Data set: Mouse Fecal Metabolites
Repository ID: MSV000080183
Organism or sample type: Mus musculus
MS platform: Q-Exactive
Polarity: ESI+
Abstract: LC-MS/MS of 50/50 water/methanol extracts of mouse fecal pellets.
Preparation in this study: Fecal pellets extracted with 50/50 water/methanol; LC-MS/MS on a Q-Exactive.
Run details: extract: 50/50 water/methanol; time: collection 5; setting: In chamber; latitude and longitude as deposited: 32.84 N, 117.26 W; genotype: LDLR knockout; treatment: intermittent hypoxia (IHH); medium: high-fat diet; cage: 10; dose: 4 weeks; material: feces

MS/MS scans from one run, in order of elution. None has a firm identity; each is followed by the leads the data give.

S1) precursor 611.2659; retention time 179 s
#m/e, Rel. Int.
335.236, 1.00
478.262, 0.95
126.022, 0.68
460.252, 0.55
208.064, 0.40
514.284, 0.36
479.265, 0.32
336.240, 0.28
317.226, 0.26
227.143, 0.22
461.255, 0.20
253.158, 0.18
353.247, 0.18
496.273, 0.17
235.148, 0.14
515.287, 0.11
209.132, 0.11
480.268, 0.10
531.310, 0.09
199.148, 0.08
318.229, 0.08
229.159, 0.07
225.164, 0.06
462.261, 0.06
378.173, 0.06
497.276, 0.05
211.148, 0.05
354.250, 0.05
Ion C26H47N2O10S2+, likely [M+NH4]+ of C26H43NO10S2; structure open. Likely class: Steroids and steroid derivatives. (p = 0.84).
Fragment ions: m/z 126.022 C2H8NO3S+; m/z 199.148 C15H19+; m/z 208.064 C7H14NO4S+; m/z 211.148 C16H19+; m/z 225.164 C17H21+; m/z 227.143 C16H19O+; m/z 229.159 C16H21O+; m/z 378.173 C16H28NO9+; m/z 496.273 C23H46NO6S2+ (C3HNO4 lost); m/z 514.284 C26H44NO7S+ (H3NO3S lost); m/z 531.310 C26H47N2O7S+ (SO3 lost)

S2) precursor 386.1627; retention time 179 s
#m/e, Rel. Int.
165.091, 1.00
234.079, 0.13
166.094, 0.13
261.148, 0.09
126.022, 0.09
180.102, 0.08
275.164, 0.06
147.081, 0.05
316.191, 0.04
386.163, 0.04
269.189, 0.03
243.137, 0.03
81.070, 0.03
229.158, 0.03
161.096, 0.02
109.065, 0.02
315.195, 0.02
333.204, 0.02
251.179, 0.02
Tentatively alpha-CEHC taurine, Cc1c(C)c2c(c(C)c1O)CCC(C)(CCC(=O)NCCS(=O)(=O)O)O2 (C18H27NO6S, [M+H]+). Likely class: Benzopyrans. (p = 0.67).
Fragment ions: m/z 126.022 C2H8NO3S+; m/z 147.081 C10H11O+; m/z 165.091 C10H13O2+; m/z 180.102 C10H14NO2+; m/z 234.079 C9H16NO4S+ (C9H12O2 lost); m/z 261.148 C16H21O3+ (C2H7NO3S lost); m/z 275.164 C17H23O3+ (CH5NO3S lost); m/z 386.163 precursor
Chance of each structure for C18H27NO6S [M+H]+: alpha-CEHC taurine, Cc1c(C)c2c(c(C)c1O)CCC(C)(CCC(=O)NCCS(=O)(=O)O)O2, p=67%; not listed, p=33%

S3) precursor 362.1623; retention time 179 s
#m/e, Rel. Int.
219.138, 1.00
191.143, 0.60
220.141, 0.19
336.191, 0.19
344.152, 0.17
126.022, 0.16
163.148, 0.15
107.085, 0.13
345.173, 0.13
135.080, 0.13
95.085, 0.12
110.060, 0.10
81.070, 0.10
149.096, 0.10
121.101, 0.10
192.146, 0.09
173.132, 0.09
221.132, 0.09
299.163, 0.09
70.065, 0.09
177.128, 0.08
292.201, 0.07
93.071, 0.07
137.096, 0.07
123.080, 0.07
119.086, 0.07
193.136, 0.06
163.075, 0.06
Precursor loses H2O to 344.152. Fragments with one fitting formula: 173.132 C13H17+, 163.148 C12H19+, 121.101 C9H13+, 119.086 C9H11+, 107.085 C8H11+, 95.085 C7H11+, 93.071 C7H9+, 81.070 C6H9+, 70.065 C4H8N+. No confident formula. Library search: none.

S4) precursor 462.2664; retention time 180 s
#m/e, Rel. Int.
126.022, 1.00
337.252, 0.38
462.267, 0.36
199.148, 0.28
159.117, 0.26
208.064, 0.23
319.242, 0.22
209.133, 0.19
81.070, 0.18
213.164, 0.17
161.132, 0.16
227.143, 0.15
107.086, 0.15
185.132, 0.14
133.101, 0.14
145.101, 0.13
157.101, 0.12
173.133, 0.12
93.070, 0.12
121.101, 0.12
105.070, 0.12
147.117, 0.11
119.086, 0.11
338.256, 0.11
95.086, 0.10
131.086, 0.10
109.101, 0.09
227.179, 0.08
Ion formula probably C26H40NO4S+. (p = 0.64).
Fragment ions: m/z 81.070 C6H9+; m/z 93.070 C7H9+; m/z 95.086 C7H11+; m/z 105.070 C8H9+; m/z 107.086 C8H11+; m/z 109.101 C8H13+; m/z 119.086 C9H11+; m/z 121.101 C9H13+; m/z 126.022 C2H8NO3S+; m/z 131.086 C10H11+; m/z 133.101 C10H13+; m/z 145.101 C11H13+; m/z 147.117 C11H15+; m/z 157.101 C12H13+; m/z 159.117 C12H15+; m/z 161.132 C12H17+; m/z 173.133 C13H17+; m/z 185.132 C14H17+; m/z 199.148 C15H19+; m/z 208.064 C7H14NO4S+; m/z 209.133 C16H17+; m/z 213.164 C16H21+; m/z 227.143 C16H19O+; m/z 227.179 C17H23+; m/z 319.242 C24H31+ (C2H9NO4S lost); m/z 337.252 C24H33O+ (C2H7NO3S lost); m/z 462.267 precursor

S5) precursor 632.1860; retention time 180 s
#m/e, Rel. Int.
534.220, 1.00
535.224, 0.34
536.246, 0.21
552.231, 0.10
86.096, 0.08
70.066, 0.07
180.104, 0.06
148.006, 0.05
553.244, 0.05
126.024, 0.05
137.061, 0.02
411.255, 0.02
Precursor loses SO3 to 552.231. Fragments with one fitting formula: 86.096 C5H12N+, 70.066 C4H8N+. No confident formula. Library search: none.

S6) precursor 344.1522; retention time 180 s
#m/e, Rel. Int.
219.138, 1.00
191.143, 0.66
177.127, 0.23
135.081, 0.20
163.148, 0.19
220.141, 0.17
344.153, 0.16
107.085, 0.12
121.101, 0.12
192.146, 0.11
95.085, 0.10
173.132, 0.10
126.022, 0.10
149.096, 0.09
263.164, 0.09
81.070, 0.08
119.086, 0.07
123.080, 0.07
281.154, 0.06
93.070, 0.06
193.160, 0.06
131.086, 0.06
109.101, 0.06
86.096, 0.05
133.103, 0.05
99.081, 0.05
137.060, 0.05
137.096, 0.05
Ion C16H26NO5S+, likely [M+H]+ of C16H25NO5S; structure open. (p = 0.86).
Fragment ions: m/z 81.070 C6H9+; m/z 86.096 C5H12N+; m/z 93.070 C7H9+; m/z 95.085 C7H11+; m/z 99.081 C6H11O+; m/z 107.085 C8H11+; m/z 109.101 C8H13+; m/z 119.086 C9H11+; m/z 121.101 C9H13+; m/z 123.080 C8H11O+; m/z 126.022 C2H8NO3S+; m/z 131.086 C10H11+; m/z 135.081 C9H11O+; m/z 137.060 C8H9O2+; m/z 137.096 C9H13O+; m/z 149.096 C10H13O+ (C6H13NO4S lost); m/z 163.148 C12H19+ (C4H7NO5S lost); m/z 173.132 C13H17+ (C3H9NO5S lost); m/z 177.127 C12H17O+ (C4H9NO4S lost); m/z 191.143 C13H19O+ (C3H7NO4S lost); m/z 193.160 C13H21O+ (C3H5NO4S lost); m/z 219.138 C14H19O2+ (C2H7NO3S lost); m/z 263.164 C16H23O3+ (H3NO2S lost); m/z 344.153 precursor

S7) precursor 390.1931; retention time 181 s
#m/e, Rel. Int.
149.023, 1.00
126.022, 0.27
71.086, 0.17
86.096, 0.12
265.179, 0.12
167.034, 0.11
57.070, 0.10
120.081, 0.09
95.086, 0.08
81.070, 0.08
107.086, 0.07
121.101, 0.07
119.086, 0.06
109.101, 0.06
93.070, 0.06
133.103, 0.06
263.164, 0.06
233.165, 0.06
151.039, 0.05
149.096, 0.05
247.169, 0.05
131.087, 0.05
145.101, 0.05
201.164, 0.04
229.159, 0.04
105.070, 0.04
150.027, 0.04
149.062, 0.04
Fragments with one fitting formula: 121.101 C9H13+, 120.081 C8H10N+, 119.086 C9H11+, 109.101 C8H13+, 107.086 C8H11+, 95.086 C7H11+, 93.070 C7H9+, 86.096 C5H12N+, 81.070 C6H9+, 71.086 C5H11+, 57.070 C4H9+. Candidate ion formulas, none certain: C18H32NO6S+ (93% of fragment height). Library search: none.

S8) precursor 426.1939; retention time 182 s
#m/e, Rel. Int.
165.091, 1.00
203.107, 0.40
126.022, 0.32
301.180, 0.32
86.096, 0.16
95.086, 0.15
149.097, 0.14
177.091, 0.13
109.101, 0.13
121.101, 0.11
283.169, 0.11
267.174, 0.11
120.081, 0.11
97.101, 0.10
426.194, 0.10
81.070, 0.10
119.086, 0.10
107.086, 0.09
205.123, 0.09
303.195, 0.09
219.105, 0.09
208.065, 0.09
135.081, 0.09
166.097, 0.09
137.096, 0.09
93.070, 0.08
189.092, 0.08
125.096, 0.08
Ion formula probably C21H32NO6S+. This scan alone may not settle the call. (p = 0.69).
Fragment ions: m/z 81.070 C6H9+; m/z 86.096 C5H12N+; m/z 93.070 C7H9+; m/z 95.086 C7H11+; m/z 97.101 C7H13+; m/z 107.086 C8H11+; m/z 109.101 C8H13+; m/z 119.086 C9H11+; m/z 120.081 C8H10N+; m/z 121.101 C9H13+; m/z 125.096 C8H13O+; m/z 126.022 C2H8NO3S+; m/z 135.081 C9H11O+; m/z 137.096 C9H13O+; m/z 149.097 C10H13O+; m/z 165.091 C10H13O2+; m/z 177.091 C11H13O2+; m/z 189.092 C12H13O2+; m/z 203.107 C13H15O2+; m/z 205.123 C13H17O2+; m/z 208.065 C7H14NO4S+; m/z 219.105 C10H19O3S+; m/z 267.174 C19H23O+ (C2H9NO5S lost); m/z 283.169 C19H23O2+ (C2H9NO4S lost); m/z 301.180 C19H25O3+ (C2H7NO3S lost); m/z 303.195 C19H27O3+ (C2H5NO3S lost); m/z 426.194 precursor

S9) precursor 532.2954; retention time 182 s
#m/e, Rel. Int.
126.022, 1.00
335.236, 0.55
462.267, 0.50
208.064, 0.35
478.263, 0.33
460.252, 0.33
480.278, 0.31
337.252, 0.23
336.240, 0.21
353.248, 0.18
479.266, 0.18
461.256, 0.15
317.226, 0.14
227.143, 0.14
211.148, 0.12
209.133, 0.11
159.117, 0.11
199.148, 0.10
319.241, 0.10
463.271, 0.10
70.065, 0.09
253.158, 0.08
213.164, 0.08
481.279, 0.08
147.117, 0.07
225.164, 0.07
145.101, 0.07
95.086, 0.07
Ion C26H46NO8S+, likely [M+H]+ of C26H45NO8S; structure open. Likely class: Steroids and steroid derivatives. (p = 0.89).
Fragment ions: m/z 70.065 C4H8N+; m/z 95.086 C7H11+; m/z 126.022 C2H8NO3S+; m/z 145.101 C11H13+; m/z 147.117 C11H15+; m/z 159.117 C12H15+; m/z 199.148 C15H19+; m/z 208.064 C7H14NO4S+; m/z 209.133 C16H17+; m/z 211.148 C16H19+; m/z 213.164 C16H21+; m/z 225.164 C17H21+; m/z 227.143 C16H19O+; m/z 253.158 C18H21O+; m/z 317.226 C24H29+; m/z 319.241 C24H31+; m/z 335.236 C24H31O+ (C2H15NO7S lost); m/z 337.252 C24H33O+ (C2H13NO7S lost); m/z 353.248 C24H33O2+ (C2H13NO6S lost); m/z 460.252 C26H38NO4S+ (H8O4 lost); m/z 478.263 C26H40NO5S+ (3 H2O lost); m/z 479.266 C23H43O8S+ (C3H3N lost)
Chance of each structure for C26H45NO8S [M+H]+: CC(CCC(=O)NCCS(=O)(=O)O)C1CCC2(O)C3C(O)CC4CC(O)CC(O)C4(C)C3CCC12C, p=6%; CC(CCC(=O)NCCS(=O)(=O)O)C1CCC2C3C(O)C(O)C4CC(O)CCC4(C)C3CC(O)C12C (in silico), p=5%; CC(CCC(=O)NCCS(=O)(=O)O)C1CCC2C3C(O)CC4C(O)C(O)CCC4(C)C3CC(O)C12C, p=3%; not listed, p=86%

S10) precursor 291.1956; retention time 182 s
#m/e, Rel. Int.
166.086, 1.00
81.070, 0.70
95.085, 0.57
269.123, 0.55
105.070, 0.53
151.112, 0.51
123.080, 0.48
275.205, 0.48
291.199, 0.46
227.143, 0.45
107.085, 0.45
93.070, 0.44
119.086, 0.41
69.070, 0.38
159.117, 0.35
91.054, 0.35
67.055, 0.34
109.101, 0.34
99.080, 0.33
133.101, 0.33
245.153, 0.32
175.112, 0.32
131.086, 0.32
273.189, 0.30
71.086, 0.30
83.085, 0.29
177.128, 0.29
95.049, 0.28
Composition C18H27O3+; not identified further. (p = 0.99).
Fragment ions: m/z 67.055 C5H7+; m/z 69.070 C5H9+; m/z 71.086 C5H11+; m/z 81.070 C6H9+; m/z 83.085 C6H11+; m/z 91.054 C7H7+; m/z 93.070 C7H9+ (C11H18O3 lost); m/z 95.049 C6H7O+ (C12H20O2 lost); m/z 95.085 C7H11+ (C11H16O3 lost); m/z 99.080 C6H11O+ (C12H16O2 lost); m/z 105.070 C8H9+ (C10H18O3 lost); m/z 107.085 C8H11+ (C10H16O3 lost); m/z 109.101 C8H13+ (C10H14O3 lost); m/z 119.086 C9H11+ (C9H16O3 lost); m/z 123.080 C8H11O+ (C10H16O2 lost); m/z 131.086 C10H11+ (C8H16O3 lost); m/z 133.101 C10H13+ (C8H14O3 lost); m/z 151.112 C10H15O+ (C8H12O2 lost); m/z 159.117 C12H15+ (C6H12O3 lost); m/z 175.112 C12H15O+ (C6H12O2 lost); m/z 177.128 C12H17O+ (C6H10O2 lost); m/z 227.143 C16H19O+ (C2H8O2 lost); m/z 245.153 C16H21O2+ (C2H6O lost)

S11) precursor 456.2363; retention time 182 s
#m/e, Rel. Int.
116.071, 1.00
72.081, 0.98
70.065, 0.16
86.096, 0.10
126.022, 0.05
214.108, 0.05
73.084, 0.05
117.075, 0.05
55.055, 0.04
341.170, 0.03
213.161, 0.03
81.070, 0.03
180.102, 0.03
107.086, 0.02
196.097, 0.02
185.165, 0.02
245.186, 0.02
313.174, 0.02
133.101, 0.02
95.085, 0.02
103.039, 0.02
Fragments with one fitting formula: 116.071 C5H10NO2+, 86.096 C5H12N+, 72.081 C4H10N+, 70.065 C4H8N+. No confident formula. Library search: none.

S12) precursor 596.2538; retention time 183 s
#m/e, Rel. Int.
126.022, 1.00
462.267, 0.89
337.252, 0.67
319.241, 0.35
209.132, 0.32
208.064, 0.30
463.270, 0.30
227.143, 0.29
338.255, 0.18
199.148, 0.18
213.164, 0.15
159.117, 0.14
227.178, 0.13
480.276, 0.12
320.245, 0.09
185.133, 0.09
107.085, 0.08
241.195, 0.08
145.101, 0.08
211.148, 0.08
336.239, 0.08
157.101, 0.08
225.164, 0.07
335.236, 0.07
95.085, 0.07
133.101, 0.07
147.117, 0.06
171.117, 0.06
Tentatively 3-Sulfocholyltaurine, CC(CCC(=O)NCCS(=O)(=O)O)C1CCC2C3C(O)CC4CC(OS(=O)(=O)O)CCC4(C)C3CC(O)C12C or a related isomer (C26H45NO10S2, [M+H]+). Likely class: Steroids and steroid derivatives. (p = 0.52).
Fragment ions: m/z 95.085 C7H11+; m/z 107.085 C8H11+; m/z 126.022 C2H8NO3S+; m/z 133.101 C10H13+; m/z 145.101 C11H13+; m/z 147.117 C11H15+; m/z 157.101 C12H13+; m/z 159.117 C12H15+; m/z 171.117 C13H15+; m/z 185.133 C14H17+; m/z 199.148 C15H19+; m/z 208.064 C7H14NO4S+; m/z 209.132 C16H17+; m/z 211.148 C16H19+; m/z 213.164 C16H21+; m/z 225.164 C17H21+; m/z 227.143 C16H19O+; m/z 227.178 C17H23+; m/z 241.195 C18H25+; m/z 319.241 C24H31+; m/z 335.236 C24H31O+; m/z 337.252 C24H33O+
Chance of each structure for C26H45NO10S2 [M+H]+: 3-Sulfocholyltaurine, CC(CCC(=O)NCCS(=O)(=O)O)C1CCC2C3C(O)CC4CC(OS(=O)(=O)O)CCC4(C)C3CC(O)C12C, p=40%; CC(CCC(=O)NCCS(=O)(=O)O)C1CCC2C3C(OS(=O)(=O)O)CC4CC(O)CCC4(C)C3CC(O)C12C, p=13%; CC(CCC(=O)NCCS(=O)(=O)O)C1CCC2C3C(OS(=O)(=O)O)C(O)C4CC(O)CCC4(C)C3CCC12C, p=6%; not listed, p=41%

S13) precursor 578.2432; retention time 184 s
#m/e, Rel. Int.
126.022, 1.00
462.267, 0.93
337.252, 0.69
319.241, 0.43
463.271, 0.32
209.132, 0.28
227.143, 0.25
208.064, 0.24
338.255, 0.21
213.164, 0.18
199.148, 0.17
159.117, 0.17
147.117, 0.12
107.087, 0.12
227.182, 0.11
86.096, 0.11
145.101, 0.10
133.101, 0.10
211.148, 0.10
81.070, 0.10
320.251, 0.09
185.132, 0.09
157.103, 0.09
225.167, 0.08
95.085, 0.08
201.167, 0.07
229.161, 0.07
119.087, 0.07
Tentatively 3-Sulfocholyltaurine, CC(CCC(=O)NCCS(=O)(=O)O)C1CCC2C3C(O)CC4CC(OS(=O)(=O)O)CCC4(C)C3CC(O)C12C or a related isomer (C26H45NO10S2, [M+H-H2O]+). Likely class: Steroids and steroid derivatives. (p = 0.52).
Fragment ions: m/z 81.070 C6H9+; m/z 86.096 C5H12N+; m/z 95.085 C7H11+; m/z 107.087 C8H11+; m/z 119.087 C9H11+; m/z 126.022 C2H8NO3S+; m/z 133.101 C10H13+; m/z 145.101 C11H13+; m/z 147.117 C11H15+; m/z 159.117 C12H15+; m/z 185.132 C14H17+; m/z 199.148 C15H19+; m/z 201.167 C12H25S+; m/z 208.064 C7H14NO4S+; m/z 209.132 C16H17+; m/z 211.148 C16H19+; m/z 213.164 C16H21+; m/z 225.167 C14H25S+; m/z 227.143 C16H19O+; m/z 227.182 C14H27S+; m/z 229.161 C13H25OS+; m/z 319.241 C24H31+; m/z 337.252 C24H33O+
Chance of each structure: 3-Sulfocholyltaurine, CC(CCC(=O)NCCS(=O)(=O)O)C1CCC2C3C(O)CC4CC(OS(=O)(=O)O)CCC4(C)C3CC(O)C12C as [M+H-H2O]+, p=20%; CC(CCC(=O)NCCS(=O)(=O)O)C1CCC2C3C(OS(=O)(=O)O)CC4CC(O)CCC4(C)C3CC(O)C12C as [M+H-H2O]+, p=7%; CC(CCC(=O)NCCS(=O)(=O)O)C1CCC2C3C(O)C=C4CC(OS(=O)(=O)O)CCC4(C)C3CCC12C as [M+H]+, p=6%; not listed, p=67%

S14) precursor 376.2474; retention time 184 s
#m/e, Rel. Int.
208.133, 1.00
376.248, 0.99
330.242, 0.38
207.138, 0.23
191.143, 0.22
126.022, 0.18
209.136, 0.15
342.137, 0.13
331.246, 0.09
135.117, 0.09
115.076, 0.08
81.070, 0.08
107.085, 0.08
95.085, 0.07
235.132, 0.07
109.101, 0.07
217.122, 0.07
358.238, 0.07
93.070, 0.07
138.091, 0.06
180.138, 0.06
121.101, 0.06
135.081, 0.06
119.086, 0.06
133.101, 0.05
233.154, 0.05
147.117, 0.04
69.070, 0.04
Ion formula probably C22H34NO4+. (p = 0.69).
Fragment ions: m/z 69.070 C5H9+; m/z 81.070 C6H9+; m/z 93.070 C7H9+; m/z 95.085 C7H11+; m/z 107.085 C8H11+; m/z 109.101 C8H13+; m/z 115.076 C6H11O2+; m/z 119.086 C9H11+; m/z 121.101 C9H13+; m/z 133.101 C10H13+; m/z 135.081 C9H11O+; m/z 135.117 C10H15+; m/z 138.091 C8H12NO+; m/z 147.117 C11H15+; m/z 180.138 C11H18NO+ (C11H16O3 lost); m/z 191.143 C13H19O+ (C9H15NO3 lost); m/z 207.138 C13H19O2+ (C9H15NO2 lost); m/z 208.133 C12H18NO2+ (C10H16O2 lost); m/z 217.122 C14H17O2+ (C8H17NO2 lost); m/z 233.154 C15H21O2+ (C7H13NO2 lost); m/z 235.132 C14H19O3+ (C8H15NO lost); m/z 330.242 C21H32NO2+ (CH2O2 lost); m/z 358.238 C22H32NO3+ (H2O lost); m/z 376.248 precursor

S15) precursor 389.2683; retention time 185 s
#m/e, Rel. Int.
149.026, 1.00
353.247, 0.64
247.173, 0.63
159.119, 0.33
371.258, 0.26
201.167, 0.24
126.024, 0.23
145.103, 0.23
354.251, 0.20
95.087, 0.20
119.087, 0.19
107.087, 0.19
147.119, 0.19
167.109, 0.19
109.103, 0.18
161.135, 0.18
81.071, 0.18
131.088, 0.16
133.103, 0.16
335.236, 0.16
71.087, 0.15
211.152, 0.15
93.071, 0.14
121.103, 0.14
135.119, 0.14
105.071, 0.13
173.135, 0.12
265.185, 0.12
Composition C24H37O4+; not identified further. This scan alone may not settle the call. Some main peaks are unassigned, so the spectrum may be mixed.

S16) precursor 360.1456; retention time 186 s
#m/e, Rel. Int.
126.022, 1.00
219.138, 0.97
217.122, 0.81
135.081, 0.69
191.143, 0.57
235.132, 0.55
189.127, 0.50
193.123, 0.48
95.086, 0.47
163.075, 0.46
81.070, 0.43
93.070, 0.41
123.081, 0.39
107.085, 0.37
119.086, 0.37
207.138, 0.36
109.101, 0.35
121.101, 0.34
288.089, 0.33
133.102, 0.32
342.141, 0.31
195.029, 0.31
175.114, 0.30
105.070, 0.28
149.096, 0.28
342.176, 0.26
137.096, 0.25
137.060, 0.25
Ion C14H27NNaO6S+, likely [M+Na]+ of C14H27NO6S; structure open. This ion alone may not settle the call. (p = 0.82).
Fragment ions: m/z 81.070 C6H9+; m/z 93.070 C7H9+; m/z 95.086 C7H11+; m/z 105.070 C8H9+; m/z 107.085 C8H11+; m/z 109.101 C8H13+; m/z 119.086 C9H11+; m/z 121.101 C9H13+; m/z 123.081 C8H11O+; m/z 126.022 C2H8NO3S+; m/z 133.102 C10H13+; m/z 135.081 C9H11O+; m/z 137.060 C8H9O2+; m/z 137.096 C9H13O+; m/z 149.096 C10H13O+; m/z 163.075 C10H11O2+ (C4H16NNaO4S lost); m/z 175.114 C9H19OS+ (C5H8NNaO5 lost); m/z 189.127 C13H17O+ (CH10NNaO5S lost); m/z 191.143 C13H19O+ (CH8NNaO5S lost); m/z 193.123 C12H17O2+ (C2H10NNaO4S lost); m/z 207.138 C13H19O2+ (CH8NNaO4S lost); m/z 235.132 C12H20NaO3+ (C2H7NO3S lost)

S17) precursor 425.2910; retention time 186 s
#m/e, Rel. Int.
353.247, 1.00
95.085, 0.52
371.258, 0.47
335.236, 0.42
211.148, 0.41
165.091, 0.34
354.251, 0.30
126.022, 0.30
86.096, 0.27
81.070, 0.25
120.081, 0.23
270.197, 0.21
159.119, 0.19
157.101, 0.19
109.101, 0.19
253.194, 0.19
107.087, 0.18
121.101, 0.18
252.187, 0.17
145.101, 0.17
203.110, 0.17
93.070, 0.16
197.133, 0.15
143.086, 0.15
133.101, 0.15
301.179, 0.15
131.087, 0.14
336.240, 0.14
Precursor loses 3 H2O to 371.258. Fragments with one fitting formula: 157.101 C12H13+, 145.101 C11H13+, 143.086 C11H11+, 133.101 C10H13+, 121.101 C9H13+, 120.081 C8H10N+, 109.101 C8H13+, 107.087 C8H11+, 95.085 C7H11+, 93.070 C7H9+, 86.096 C5H12N+, 81.070 C6H9+. No confident formula. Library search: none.

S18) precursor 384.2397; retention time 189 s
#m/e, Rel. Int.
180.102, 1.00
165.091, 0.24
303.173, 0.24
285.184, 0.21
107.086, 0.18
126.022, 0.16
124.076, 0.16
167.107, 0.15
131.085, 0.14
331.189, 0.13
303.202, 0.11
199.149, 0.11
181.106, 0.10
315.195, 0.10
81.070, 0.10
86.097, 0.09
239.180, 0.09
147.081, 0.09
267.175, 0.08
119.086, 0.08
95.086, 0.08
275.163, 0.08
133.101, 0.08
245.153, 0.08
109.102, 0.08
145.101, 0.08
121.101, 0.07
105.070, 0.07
Ion formula probably C20H34NO6+. This scan alone may not settle the call. (p = 0.88).
Fragment ions: m/z 81.070 C6H9+; m/z 95.086 C7H11+; m/z 105.070 C8H9+; m/z 107.086 C8H11+; m/z 109.102 C8H13+; m/z 119.086 C9H11+; m/z 121.101 C9H13+; m/z 131.085 C10H11+; m/z 133.101 C10H13+; m/z 145.101 C11H13+; m/z 147.081 C10H11O+; m/z 165.091 C10H13O2+; m/z 167.107 C10H15O2+; m/z 180.102 C10H14NO2+; m/z 199.149 C15H19+ (C5H15NO6 lost); m/z 239.180 C18H23+ (C2H11NO6 lost); m/z 267.175 C19H23O+ (CH11NO5 lost); m/z 275.163 C17H23O3+ (C3H11NO3 lost); m/z 285.184 C19H25O2+ (CH9NO4 lost); m/z 331.189 C20H27O4+ (2 H2O + NH3 lost)

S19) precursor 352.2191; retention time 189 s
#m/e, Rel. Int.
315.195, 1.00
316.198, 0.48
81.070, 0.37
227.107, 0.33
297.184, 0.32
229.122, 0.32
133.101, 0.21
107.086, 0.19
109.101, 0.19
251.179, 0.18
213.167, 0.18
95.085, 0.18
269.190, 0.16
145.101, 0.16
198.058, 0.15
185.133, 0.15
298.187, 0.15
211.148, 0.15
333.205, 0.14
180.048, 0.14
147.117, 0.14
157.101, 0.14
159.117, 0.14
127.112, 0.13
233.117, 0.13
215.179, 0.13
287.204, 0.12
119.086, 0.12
Likely calcium adduct ion: CaC15H38NO3S+. (p = 0.51)
